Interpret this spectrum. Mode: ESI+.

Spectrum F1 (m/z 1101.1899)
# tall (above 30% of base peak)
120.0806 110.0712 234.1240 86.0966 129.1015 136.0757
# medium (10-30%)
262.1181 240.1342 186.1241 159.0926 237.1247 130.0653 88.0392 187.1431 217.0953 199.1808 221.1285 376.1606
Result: Low-mass fragments fit 136.0757 C8H10NO+, 130.0653 C9H8N+, 120.0806 C8H10N+, 110.0712 C5H8N3+, 88.0392 C3H6NO2+, 86.0966 C5H12N+. Commonly read as 136.0757 (tyrosine immonium), 120.0806 (phenylalanine immonium), 110.0712 (histidine immonium), though other structures fit. It comes off at 291 s.

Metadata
Source: Mus musculus
Acquired on: maXis
Preparation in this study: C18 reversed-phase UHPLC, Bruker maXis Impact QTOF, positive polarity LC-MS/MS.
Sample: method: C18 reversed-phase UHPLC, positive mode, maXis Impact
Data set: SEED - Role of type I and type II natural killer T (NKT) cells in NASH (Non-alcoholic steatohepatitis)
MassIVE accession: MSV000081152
